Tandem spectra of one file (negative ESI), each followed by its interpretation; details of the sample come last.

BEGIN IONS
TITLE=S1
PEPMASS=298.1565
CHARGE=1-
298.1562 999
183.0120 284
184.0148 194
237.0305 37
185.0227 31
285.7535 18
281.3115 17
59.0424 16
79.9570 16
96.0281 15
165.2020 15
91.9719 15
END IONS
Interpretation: Ion C16H25O3S-, likely [M-H]- of C16H26O3S; structure open. Class: Benzene and substituted derivatives. The selected precursor is its M+1 isotope peak. It comes off at 10.2 min. Energy setting: 35.

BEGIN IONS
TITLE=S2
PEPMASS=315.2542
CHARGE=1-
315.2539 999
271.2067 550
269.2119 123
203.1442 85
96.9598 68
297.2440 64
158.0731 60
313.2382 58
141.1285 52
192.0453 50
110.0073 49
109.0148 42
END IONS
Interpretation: Ion C18H35O4-, likely [M-H]- of C18H36O4; structure open. It comes off at 10.2 min. Energy setting: 35.

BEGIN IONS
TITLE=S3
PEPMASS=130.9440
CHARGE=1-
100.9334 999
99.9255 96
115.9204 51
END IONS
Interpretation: Reads as inorganic or metal-containing ion. It comes off at 10.2 min. Energy setting: 35.

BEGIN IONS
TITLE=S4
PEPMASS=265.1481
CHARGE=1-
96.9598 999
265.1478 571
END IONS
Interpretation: Likely Dodecyl sulfate, CCCCCCCCCCCCOS(=O)(=O)O or a close isomer (C12H26O4S, [M-H]-). Class: Organic sulfuric acids and derivatives. It comes off at 10.2 min. Energy setting: 35.
Assigned peaks: 96.9598: HO4S- | 265.1478: C12H25O4S- precursor
Chance of each structure for C12H26O4S [M-H]-: Dodecyl sulfate, CCCCCCCCCCCCOS(=O)(=O)O, p=71% | none of these, p=29%

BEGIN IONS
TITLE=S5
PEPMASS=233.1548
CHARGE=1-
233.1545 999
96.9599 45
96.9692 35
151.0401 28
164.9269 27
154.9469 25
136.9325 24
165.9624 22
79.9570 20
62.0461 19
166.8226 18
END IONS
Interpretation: Ion formula probably C15H21O2-. A better scan would help confirm this. It comes off at 10.2 min. Energy setting: 35.

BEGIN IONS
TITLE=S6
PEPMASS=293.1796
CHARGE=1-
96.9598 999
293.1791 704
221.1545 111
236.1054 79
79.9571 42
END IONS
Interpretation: [M-H]- of C14H30O4S; a weak lead is Myristyl sulfate, CCCCCCCCCCCCCCOS(=O)(=O)O or something close to it. Class: Organic sulfuric acids and derivatives. It comes off at 10.2 min. Energy setting: 35.
Assigned peaks: 96.9598: HO4S- | 221.1545: C14H21O2- (H8O2S lost) | 293.1791: C14H29O4S- precursor
Chance of each structure for C14H30O4S [M-H]-: Myristyl sulfate, CCCCCCCCCCCCCCOS(=O)(=O)O, p=51% | sodium-tetradecyl-sulfate, CCCCC(CC)CCC(CC(C)C)OS(=O)(=O)O, p=11% | none of these, p=38%

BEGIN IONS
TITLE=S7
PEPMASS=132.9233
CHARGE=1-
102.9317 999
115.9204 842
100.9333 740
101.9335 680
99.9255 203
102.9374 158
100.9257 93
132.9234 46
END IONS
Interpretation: Reads as inorganic or metal-containing ion. It comes off at 10.2 min. Energy setting: 35.

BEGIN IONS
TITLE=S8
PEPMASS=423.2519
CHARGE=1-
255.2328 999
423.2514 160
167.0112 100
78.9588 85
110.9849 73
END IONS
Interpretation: [M-H]- of C20H41O7P; a weak lead is CCCCCCCCCCCCCCCC(=O)OCC(O)COP(=O)(O)OC or something close to it. Class: Glycerophospholipids. It comes off at 10.2 min. Energy setting: 35.
Assigned peaks: 78.9588: O3P- | 110.9849: CH4O4P- | 167.0112: C4H8O5P- | 255.2328: C16H31O2- | 423.2514: C20H40O7P- precursor
Chance of each structure for C20H41O7P [M-H]-: CCCCCCCCCCCCCCCC(=O)OCC(O)COP(=O)(O)OC, p=56% | CCCCCCCCCCCCCCCC(=O)OC(CO)COP(=O)(O)OC (in silico), p=4% | (2-methoxy-3-phosphonooxypropyl) hexadecanoate, CCCCCCCCCCCCCCCC(=O)OCC(COP(=O)(O)O)OC, p=4% | none of these, p=36%

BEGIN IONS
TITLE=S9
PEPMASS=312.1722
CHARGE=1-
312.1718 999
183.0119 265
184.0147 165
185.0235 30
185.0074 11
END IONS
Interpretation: Ion C17H27O3S-, likely [M-H]- of C17H28O3S; structure open. Class: Benzene and substituted derivatives. The selected precursor is its M+1 isotope peak. It comes off at 10.2 min. Energy setting: 35.

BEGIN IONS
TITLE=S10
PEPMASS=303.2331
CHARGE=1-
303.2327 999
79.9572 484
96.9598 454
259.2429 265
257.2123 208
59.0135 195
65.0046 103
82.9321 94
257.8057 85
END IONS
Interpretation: Ion formula probably C20H31O2-. It comes off at 10.2 min. Energy setting: 35.

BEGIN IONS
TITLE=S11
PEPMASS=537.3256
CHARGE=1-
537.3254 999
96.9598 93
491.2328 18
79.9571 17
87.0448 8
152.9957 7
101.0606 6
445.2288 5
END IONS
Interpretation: Ion C30H49O6S-, likely [M-H]- of C30H50O6S; structure open. A better scan would help confirm this. It comes off at 10.2 min. Energy setting: 35.
Assigned peaks: 87.0448: C4H7O2- | 96.9598: HO4S- | 101.0606: C5H9O2- | 537.3254: C30H49O6S- precursor
Chance of each structure for C30H50O6S [M-H]-: CC(C)=CC(O)CC(C)C1CCC2(C)C3CCC4C(C)(CO)C(OS(=O)(=O)O)CCC45CC35CCC12C, p=12% | none of these, p=88%

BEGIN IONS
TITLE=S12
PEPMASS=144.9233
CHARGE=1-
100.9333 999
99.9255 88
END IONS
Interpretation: Reads as inorganic or metal-containing ion. It comes off at 10.2 min. Energy setting: 35.

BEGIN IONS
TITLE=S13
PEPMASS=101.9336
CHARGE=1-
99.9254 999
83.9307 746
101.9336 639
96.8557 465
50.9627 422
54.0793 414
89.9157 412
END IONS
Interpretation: Reads as inorganic or metal-containing ion. It comes off at 10.2 min. Energy setting: 35.

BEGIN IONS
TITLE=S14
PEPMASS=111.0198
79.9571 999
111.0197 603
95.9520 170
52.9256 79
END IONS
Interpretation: Reads as inorganic or metal-containing ion. A better scan would help confirm this. It comes off at 10.2 min. Energy setting: 35.

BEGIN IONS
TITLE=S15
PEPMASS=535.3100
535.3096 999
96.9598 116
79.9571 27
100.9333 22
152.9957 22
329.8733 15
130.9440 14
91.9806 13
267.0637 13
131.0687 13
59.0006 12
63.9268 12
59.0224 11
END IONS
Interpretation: Ranked ion formulas (unconfirmed): C24H48N4O5PS- (51% of fragment height). It comes off at 10.2 min. Energy setting: 35.

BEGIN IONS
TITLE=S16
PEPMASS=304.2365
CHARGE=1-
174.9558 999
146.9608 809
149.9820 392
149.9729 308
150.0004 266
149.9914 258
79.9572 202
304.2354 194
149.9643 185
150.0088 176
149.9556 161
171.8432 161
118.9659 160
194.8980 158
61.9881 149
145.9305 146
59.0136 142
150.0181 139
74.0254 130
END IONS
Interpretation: Ion formula probably C20H31O2-. The selected precursor is its M+1 isotope peak. It comes off at 10.2 min. Energy setting: 35.

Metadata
Organism: Homo sapiens
Acquired on: Thermo Fusion Tribrid Orbitrap
Study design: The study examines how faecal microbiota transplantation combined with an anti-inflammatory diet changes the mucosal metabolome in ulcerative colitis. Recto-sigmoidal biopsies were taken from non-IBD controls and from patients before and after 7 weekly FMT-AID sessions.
Run details: treatment: before FMT-AID; material: colon biopsy; clinical group: ulcerative colitis; factor: Pre-FMT; sample source: Biopsy
Study: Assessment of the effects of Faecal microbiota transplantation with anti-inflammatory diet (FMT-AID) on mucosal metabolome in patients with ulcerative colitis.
